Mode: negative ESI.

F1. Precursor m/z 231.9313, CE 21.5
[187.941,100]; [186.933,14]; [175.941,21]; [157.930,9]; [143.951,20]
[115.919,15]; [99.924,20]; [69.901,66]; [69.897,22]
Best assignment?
Reads as inorganic or metal-containing ion. Estimated probability 0.80. Elutes at 1.7 min.

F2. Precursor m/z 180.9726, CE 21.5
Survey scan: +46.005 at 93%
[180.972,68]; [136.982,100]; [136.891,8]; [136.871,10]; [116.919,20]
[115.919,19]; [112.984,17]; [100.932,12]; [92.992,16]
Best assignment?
Reads as inorganic or metal-containing ion. Estimated probability 0.80. Elutes at 1.7 min.

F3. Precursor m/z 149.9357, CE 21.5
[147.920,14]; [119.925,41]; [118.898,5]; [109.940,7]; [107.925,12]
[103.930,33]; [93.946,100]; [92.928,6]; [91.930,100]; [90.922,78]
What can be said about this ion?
Reads as inorganic or metal-containing ion. Estimated probability 0.80. Elutes at 1.8 min.

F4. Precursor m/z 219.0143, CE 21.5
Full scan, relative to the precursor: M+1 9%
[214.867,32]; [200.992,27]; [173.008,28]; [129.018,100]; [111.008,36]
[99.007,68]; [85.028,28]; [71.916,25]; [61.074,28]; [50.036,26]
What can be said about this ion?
Best ion formula, uncertain: C7H7O8-. Elutes at 1.7 min.

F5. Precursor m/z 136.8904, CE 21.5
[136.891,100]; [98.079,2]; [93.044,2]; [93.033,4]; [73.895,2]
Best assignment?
Reads as inorganic or metal-containing ion. This scan alone may not settle the call. Estimated probability 0.78. Elutes at 1.7 min.

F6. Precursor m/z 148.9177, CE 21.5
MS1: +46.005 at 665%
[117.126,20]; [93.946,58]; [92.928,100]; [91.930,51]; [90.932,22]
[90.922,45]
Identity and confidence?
Reads as inorganic or metal-containing ion. Estimated probability 0.80. Elutes at 1.7 min.

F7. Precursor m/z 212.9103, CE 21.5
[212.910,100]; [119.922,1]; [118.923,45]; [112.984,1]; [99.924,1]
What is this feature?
Reads as inorganic or metal-containing ion. Estimated probability 0.80. Elutes at 1.8 min.

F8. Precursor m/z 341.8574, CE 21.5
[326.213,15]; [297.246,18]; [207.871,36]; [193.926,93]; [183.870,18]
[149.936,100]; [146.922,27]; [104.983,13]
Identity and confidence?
Reads as inorganic or metal-containing ion. Estimated probability 0.80. Elutes at 1.8 min.

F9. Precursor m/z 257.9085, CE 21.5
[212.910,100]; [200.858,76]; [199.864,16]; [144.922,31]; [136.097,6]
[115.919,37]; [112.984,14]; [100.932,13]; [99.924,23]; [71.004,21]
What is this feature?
Reads as inorganic or metal-containing ion. Estimated probability 0.80. Elutes at 1.7 min.

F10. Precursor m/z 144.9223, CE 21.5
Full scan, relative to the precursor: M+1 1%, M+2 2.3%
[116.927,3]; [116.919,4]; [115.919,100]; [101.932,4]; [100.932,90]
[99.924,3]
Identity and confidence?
Reads as inorganic or metal-containing ion. Estimated probability 0.80. Elutes at 1.8 min.

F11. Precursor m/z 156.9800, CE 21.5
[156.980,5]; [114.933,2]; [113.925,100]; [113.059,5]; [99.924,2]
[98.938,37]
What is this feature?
Reads as inorganic or metal-containing ion. Estimated probability 0.80. Elutes at 1.8 min.

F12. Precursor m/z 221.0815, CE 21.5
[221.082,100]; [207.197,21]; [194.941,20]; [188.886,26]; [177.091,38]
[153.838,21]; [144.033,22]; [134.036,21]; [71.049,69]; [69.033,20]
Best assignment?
Best ion formula, uncertain: C12H13O4-. The spectrum may be mixed. Elutes at 1.8 min.

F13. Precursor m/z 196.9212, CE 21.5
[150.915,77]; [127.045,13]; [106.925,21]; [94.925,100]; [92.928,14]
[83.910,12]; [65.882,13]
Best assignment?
Reads as inorganic or metal-containing ion. This scan alone may not settle the call. Estimated probability 0.78. Elutes at 1.7 min.

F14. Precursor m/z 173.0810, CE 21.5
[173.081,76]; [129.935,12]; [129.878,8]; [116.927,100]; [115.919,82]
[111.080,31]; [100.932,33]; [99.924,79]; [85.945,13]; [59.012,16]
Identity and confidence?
Reads as inorganic or metal-containing ion. Estimated probability 0.80. Elutes at 1.8 min.

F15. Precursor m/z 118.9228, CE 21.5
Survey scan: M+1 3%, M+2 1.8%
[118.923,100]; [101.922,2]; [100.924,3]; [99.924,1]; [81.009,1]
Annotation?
Reads as inorganic or metal-containing ion. Estimated probability 0.80. Elutes at 1.8 min.

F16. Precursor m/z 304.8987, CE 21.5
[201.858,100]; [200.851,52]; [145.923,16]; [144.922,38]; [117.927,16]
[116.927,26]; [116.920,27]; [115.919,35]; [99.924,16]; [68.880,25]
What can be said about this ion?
Reads as inorganic or metal-containing ion. Estimated probability 0.80. The spectrum may be mixed. Elutes at 1.8 min.

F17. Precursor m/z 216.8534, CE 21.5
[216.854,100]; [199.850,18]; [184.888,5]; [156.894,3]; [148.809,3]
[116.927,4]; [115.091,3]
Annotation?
Reads as inorganic or metal-containing ion. Estimated probability 0.80. Elutes at 1.8 min.

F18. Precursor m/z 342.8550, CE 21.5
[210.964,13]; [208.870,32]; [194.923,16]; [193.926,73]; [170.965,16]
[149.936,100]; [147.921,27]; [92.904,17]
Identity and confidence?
Reads as inorganic or metal-containing ion. Estimated probability 0.80. Elutes at 1.8 min.

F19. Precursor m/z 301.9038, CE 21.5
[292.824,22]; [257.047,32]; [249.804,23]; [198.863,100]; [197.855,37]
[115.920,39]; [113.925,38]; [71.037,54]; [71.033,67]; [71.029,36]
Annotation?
Reads as inorganic or metal-containing ion. Estimated probability 0.80. Elutes at 1.8 min.

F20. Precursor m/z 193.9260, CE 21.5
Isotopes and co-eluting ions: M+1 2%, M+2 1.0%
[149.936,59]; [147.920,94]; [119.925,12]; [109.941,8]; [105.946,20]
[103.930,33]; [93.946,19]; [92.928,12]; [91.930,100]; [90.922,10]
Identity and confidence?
Reads as inorganic or metal-containing ion. Estimated probability 0.80. Elutes at 1.7 min.

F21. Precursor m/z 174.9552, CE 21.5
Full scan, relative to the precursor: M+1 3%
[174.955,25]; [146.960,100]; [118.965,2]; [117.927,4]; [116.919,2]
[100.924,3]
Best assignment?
Reads as inorganic or metal-containing ion. Estimated probability 0.80. Elutes at 1.8 min.

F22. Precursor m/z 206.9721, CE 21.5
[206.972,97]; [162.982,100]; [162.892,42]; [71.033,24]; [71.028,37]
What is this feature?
Reads as inorganic or metal-containing ion. Estimated probability 0.80. Elutes at 1.7 min.

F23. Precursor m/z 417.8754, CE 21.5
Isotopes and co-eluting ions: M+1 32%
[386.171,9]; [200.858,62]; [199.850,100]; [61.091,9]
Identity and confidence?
Reads as inorganic or metal-containing ion. Estimated probability 0.65. Elutes at 1.7 min.

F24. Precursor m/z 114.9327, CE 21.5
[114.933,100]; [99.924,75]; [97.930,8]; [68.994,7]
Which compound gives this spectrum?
Reads as inorganic or metal-containing ion. This scan alone may not settle the call. Estimated probability 0.78. Elutes at 1.8 min.

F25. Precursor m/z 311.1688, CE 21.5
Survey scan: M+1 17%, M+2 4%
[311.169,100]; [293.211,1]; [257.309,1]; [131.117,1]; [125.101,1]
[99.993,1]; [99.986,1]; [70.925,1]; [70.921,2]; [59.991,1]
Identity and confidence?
Best ion formula, uncertain: C17H27O3S-. This scan alone may not settle the call. Elutes at 1.8 min.

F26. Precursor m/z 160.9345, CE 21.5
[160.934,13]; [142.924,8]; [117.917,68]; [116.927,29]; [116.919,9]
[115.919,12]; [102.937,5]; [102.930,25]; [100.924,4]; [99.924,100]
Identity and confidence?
Reads as inorganic or metal-containing ion. Estimated probability 0.80. The spectrum may be mixed. Elutes at 1.7 min.

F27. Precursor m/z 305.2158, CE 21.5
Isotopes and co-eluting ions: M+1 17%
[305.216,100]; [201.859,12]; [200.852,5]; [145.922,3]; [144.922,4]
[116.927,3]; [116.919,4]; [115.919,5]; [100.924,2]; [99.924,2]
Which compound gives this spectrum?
Best ion formula, uncertain: C16H33O3S-. Elutes at 1.7 min.

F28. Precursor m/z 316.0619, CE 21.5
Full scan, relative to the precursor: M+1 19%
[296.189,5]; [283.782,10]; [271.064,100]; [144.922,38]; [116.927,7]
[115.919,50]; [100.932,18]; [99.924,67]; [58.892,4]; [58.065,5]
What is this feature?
Reads as inorganic or metal-containing ion. Estimated probability 0.80. Elutes at 1.7 min.

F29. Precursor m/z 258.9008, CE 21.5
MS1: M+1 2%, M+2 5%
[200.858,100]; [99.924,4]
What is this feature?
Reads as inorganic or metal-containing ion. This scan alone may not settle the call. Estimated probability 0.78. Elutes at 1.8 min.

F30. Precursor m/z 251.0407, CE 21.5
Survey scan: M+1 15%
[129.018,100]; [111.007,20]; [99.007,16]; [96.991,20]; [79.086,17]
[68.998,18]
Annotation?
Best ion formula, uncertain: C8H11O9-. Elutes at 1.7 min.

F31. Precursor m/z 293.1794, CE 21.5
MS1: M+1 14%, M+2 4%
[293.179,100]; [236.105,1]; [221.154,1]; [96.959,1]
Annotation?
[M-H]- of C14H30O4S; probably Myristyl sulfate, CCCCCCCCCCCCCCOS(=O)(=O)O or a near isomer. Likely class: Organic sulfuric acids and derivatives. Estimated probability 0.79. Elutes at 1.8 min.
Peak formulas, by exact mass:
m/z 96.959 HO4S-
m/z 221.154 C14H21O2- (H8O2S lost)
m/z 293.179 precursor
Ranked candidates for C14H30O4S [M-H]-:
Myristyl sulfate, CCCCCCCCCCCCCCOS(=O)(=O)O (79%)
other (21%)

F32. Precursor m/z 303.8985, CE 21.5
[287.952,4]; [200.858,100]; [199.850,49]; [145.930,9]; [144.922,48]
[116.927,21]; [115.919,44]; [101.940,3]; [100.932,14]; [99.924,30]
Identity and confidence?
Reads as inorganic or metal-containing ion. Estimated probability 0.80. Elutes at 1.8 min.

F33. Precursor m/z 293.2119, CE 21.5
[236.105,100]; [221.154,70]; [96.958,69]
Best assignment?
Composition C18H29O3-; not identified further. This scan alone may not settle the call. The spectrum may be mixed. Elutes at 1.7 min.

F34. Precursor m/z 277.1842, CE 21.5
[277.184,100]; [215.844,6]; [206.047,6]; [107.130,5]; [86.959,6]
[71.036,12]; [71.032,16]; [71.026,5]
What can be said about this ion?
Composition C14H29O3S-; not identified further. This scan alone may not settle the call. Elutes at 1.7 min.

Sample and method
Organism: Solanum lycopersicum
Instrument: Thermo Q Exactive Plus Orbitrap
Sample metadata: treatment: control (no waterlogging); material: roots; extract: isopropanol/chloroform/methanol lipid extraction; strain: Moneymaker; method: C30 reversed phase, negative mode; chromatography: Reversed phase; Thermo Accucore C30 (150 x 2.1mm,2.6um)
Project: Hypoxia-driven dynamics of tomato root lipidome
